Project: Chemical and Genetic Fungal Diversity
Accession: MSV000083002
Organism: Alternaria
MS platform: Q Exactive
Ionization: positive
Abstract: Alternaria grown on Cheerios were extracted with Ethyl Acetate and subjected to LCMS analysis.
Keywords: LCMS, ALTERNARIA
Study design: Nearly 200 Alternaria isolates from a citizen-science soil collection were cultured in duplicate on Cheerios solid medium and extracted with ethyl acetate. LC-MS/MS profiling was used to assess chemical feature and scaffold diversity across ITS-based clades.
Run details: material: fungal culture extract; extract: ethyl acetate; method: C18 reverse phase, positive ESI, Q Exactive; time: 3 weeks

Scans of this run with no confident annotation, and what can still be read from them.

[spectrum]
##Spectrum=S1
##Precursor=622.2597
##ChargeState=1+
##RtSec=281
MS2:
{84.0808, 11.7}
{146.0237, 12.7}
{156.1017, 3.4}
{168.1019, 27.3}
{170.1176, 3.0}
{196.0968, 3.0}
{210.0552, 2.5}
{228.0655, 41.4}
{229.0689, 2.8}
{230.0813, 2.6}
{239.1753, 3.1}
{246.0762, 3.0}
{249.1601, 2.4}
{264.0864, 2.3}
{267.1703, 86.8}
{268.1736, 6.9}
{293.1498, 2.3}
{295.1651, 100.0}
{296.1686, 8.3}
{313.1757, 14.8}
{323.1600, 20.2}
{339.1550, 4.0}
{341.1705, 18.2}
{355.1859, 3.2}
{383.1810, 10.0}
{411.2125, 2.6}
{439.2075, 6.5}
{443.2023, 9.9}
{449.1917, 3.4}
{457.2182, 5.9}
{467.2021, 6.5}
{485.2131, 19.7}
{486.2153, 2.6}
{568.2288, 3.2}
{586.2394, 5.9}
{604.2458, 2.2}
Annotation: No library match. Candidate ion formulas, none certain: C29H40N3O12+, score 0.20. By mass alone: 84.0808 C5H10N+.

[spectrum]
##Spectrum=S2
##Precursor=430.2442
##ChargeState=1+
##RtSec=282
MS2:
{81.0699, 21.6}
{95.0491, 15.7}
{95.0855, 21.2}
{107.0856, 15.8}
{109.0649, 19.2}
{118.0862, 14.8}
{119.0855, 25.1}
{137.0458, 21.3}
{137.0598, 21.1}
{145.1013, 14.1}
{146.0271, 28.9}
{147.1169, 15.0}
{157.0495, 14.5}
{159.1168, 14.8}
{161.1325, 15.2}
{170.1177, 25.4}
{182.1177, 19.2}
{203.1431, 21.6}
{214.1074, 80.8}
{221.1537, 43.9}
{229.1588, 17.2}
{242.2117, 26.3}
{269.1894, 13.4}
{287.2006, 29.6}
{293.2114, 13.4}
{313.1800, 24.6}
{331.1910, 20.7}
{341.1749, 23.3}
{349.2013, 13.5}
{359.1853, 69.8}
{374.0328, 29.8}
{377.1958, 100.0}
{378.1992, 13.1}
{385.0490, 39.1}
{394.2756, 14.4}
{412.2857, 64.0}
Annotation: Ion formula C21H36NO8+; adduct and structure open. A better scan would help confirm this.

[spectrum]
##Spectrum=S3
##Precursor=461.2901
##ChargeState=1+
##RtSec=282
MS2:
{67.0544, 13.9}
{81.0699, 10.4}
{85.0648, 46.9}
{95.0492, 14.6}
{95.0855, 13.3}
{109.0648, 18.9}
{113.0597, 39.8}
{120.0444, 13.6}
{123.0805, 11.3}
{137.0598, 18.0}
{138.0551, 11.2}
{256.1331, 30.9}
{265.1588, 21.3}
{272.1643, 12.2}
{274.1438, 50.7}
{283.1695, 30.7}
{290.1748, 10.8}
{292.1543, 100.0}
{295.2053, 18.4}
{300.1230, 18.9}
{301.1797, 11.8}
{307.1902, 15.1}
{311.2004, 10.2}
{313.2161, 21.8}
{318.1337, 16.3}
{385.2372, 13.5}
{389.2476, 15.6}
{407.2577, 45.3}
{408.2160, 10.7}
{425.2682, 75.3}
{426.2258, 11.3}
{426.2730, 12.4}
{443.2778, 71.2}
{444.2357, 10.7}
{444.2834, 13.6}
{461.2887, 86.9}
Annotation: Ion formula C27H41O6+; adduct and structure open.

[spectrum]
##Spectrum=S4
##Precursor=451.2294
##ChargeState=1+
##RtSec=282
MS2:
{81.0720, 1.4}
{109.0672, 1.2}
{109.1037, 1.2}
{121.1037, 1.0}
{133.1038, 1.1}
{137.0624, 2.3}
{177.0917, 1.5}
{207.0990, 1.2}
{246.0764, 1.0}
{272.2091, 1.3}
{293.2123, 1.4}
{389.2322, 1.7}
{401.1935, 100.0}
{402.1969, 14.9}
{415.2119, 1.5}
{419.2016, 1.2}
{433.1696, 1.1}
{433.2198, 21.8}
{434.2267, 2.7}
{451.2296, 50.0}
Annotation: Ion formula probably C22H36NaO8+.

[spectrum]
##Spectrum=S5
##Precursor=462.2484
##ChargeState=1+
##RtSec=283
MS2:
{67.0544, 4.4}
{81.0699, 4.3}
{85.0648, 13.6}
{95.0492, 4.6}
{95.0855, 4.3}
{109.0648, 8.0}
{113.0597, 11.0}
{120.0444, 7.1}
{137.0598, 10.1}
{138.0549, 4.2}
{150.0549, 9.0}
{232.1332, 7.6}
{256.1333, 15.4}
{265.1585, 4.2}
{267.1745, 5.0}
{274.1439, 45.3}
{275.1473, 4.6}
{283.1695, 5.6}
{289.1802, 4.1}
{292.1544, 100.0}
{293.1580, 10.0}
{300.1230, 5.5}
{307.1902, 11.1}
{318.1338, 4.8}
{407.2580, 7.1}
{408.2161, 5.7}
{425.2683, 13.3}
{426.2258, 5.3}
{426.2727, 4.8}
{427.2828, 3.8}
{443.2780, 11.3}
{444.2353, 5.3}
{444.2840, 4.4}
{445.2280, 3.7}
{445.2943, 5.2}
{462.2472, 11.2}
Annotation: Ion formula probably C25H36NO7+.

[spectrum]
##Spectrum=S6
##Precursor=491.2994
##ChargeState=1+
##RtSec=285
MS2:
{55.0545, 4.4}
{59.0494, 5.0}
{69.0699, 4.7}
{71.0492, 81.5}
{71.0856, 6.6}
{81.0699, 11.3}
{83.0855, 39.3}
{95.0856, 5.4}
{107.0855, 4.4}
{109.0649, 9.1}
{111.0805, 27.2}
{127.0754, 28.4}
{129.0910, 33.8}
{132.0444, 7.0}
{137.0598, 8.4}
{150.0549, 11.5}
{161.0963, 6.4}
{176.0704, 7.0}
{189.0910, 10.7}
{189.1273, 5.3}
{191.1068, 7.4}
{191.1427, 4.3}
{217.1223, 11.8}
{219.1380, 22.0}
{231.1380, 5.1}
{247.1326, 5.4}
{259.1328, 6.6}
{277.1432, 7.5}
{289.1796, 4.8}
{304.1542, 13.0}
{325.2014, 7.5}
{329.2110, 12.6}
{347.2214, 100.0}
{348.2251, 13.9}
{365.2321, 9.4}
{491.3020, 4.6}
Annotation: Ion formula probably C28H43O7+.

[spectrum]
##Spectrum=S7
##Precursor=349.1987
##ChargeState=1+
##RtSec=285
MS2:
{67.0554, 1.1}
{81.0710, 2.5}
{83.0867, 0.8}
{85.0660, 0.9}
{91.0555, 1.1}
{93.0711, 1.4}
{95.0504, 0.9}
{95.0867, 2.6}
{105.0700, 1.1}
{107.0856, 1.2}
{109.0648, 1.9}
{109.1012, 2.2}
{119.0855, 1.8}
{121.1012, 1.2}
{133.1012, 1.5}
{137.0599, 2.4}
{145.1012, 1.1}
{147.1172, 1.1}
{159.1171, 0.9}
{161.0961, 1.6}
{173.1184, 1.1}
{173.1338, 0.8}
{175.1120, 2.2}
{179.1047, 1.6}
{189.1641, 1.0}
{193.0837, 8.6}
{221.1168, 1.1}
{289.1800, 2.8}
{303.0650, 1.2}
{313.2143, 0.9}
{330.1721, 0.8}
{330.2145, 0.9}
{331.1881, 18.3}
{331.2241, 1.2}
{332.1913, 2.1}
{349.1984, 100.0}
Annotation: Ion formula probably C18H30NaO5+.

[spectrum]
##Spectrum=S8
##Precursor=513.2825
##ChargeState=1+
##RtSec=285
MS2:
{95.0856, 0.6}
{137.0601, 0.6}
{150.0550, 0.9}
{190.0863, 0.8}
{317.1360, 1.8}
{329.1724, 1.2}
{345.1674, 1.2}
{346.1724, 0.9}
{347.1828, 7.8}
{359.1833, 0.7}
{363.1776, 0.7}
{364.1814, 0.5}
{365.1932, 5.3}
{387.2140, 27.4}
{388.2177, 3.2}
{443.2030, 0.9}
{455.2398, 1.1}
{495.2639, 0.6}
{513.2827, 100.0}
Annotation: Assigned ions: 387.2140 C21H32NaO5+, 347.1828 C18H28NaO5+. Likely formula C28H42O7 ([M+Na]+, ion C28H42NaO7+).

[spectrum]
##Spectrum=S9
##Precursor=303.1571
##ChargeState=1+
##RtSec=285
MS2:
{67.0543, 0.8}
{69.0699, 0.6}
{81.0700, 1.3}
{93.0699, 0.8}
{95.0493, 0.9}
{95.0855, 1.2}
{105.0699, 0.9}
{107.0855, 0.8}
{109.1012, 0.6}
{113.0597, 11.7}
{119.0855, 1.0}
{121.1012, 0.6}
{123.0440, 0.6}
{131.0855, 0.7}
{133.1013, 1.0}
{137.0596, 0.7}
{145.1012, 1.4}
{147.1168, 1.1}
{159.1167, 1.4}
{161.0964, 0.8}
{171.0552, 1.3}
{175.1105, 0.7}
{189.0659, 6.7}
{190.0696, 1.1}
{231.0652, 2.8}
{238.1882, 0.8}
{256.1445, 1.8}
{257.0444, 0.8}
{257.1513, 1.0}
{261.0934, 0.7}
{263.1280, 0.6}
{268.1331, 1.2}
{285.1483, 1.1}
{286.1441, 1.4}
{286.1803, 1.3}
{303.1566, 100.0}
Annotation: Likely formula C16H24O4 ([M+Na]+, ion C16H24NaO4+).

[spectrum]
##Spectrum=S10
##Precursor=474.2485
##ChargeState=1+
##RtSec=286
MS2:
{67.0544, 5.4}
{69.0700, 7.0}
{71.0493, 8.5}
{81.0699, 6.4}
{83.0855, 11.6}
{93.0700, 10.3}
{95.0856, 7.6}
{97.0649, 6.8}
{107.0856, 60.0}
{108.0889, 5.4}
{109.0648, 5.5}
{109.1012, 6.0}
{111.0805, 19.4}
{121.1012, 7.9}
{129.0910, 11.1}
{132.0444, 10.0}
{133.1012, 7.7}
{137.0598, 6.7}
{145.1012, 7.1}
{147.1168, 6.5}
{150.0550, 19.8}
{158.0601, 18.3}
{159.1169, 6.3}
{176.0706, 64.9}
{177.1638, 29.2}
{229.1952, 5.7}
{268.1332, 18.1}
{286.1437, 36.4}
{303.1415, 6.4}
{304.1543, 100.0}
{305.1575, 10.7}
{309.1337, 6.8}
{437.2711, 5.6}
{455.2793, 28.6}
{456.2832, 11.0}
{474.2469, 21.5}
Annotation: Fragment formulas: 304.1543 C17H22NO4+, 286.1437 C17H20NO3+, 177.1638 C13H21+, 176.0706 C10H10NO2+, 150.0550 C8H8NO2+, 107.0856 C8H11+. Ion formula probably C26H36NO7+.

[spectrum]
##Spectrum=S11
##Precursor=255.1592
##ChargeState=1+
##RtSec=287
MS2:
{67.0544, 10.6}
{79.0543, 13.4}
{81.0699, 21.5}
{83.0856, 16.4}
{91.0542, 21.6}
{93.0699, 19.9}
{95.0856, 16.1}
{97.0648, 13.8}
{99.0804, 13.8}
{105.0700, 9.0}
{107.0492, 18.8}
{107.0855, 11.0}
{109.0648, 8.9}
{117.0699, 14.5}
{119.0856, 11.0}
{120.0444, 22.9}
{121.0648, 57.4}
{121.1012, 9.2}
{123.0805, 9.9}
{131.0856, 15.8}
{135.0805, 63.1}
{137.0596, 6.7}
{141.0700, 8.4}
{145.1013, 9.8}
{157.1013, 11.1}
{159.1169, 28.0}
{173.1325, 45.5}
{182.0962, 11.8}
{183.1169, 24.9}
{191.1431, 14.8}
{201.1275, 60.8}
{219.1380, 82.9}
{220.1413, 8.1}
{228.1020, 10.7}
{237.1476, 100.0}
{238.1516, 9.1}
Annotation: Likely formula C14H22O4 ([M+H]+, ion C14H23O4+).

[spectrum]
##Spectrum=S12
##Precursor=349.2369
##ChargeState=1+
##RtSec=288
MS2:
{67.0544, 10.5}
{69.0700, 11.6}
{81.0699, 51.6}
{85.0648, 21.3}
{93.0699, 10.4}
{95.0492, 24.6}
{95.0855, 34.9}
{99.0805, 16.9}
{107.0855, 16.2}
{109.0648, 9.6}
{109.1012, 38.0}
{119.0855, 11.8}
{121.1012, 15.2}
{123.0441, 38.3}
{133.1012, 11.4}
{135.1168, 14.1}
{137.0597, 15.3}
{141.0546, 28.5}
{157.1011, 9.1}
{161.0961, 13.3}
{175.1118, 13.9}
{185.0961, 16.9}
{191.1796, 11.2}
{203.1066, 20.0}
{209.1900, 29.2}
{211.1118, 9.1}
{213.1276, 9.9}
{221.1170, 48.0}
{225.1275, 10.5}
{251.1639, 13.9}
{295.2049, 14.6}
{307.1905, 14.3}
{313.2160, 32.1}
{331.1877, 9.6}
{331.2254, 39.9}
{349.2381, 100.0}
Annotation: Likely formula C21H32O4 ([M+H]+, ion C21H33O4+). Class: Prenol lipids.

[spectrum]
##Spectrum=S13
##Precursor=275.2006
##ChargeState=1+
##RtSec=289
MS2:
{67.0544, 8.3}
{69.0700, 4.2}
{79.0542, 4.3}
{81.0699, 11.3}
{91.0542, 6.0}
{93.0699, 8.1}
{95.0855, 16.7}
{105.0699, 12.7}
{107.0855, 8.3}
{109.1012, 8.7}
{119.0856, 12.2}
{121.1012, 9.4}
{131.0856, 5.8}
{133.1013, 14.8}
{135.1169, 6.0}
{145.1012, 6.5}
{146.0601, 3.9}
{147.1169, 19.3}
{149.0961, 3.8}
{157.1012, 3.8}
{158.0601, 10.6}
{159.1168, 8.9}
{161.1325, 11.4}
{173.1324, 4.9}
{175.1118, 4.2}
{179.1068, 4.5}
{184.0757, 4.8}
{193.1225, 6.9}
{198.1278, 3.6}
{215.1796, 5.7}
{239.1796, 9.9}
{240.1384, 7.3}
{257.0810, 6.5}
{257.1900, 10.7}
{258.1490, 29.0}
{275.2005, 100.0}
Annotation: Main product ions: 147.1169 C11H15+, 105.0699 C8H9+, 95.0855 C7H11+. Ion formula C18H27O2+; adduct and structure open. Class: Fatty Acyls.

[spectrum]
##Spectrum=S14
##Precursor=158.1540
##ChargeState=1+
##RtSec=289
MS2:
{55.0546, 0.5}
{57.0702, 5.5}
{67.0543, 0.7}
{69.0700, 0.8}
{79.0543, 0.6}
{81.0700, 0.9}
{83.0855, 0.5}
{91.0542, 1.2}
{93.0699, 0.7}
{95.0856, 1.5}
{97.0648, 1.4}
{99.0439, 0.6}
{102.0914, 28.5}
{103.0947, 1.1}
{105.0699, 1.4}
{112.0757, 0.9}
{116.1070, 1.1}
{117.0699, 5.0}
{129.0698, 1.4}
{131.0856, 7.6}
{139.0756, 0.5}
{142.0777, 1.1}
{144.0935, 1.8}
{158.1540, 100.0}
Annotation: Likely formula C9H19NO ([M+H]+, ion C9H20NO+). A better scan would help confirm this.

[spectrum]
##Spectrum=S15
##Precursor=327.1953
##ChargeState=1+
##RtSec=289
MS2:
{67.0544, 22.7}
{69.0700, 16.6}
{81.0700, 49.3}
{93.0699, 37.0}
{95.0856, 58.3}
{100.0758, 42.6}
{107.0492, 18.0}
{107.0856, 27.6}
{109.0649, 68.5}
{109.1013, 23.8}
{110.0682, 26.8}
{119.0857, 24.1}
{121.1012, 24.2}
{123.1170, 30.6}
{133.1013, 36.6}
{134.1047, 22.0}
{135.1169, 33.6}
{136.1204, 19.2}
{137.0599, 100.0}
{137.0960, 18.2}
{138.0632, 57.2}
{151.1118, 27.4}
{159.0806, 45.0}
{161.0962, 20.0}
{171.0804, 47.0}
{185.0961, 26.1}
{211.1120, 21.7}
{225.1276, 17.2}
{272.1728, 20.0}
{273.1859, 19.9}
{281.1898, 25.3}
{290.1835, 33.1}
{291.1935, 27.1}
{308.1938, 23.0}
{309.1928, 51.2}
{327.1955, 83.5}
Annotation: Ion formula probably C21H27O3+.
Ranked candidates for C21H26O3 [M+H]+: C=C1CC2C(CCC3(C)C(OC=O)CCC23)C2(C)C=CC(=O)C=C12, p=0.05 | CC1CCC2C3C=CC4=C(CC(=O)O)C(=O)C=CC4C3CCC12C, p=0.05 | CC12CCC3c4ccc(O)cc4CCC3C1CCC21CCC(=O)O1, p=0.04 | none of these, p=0.86
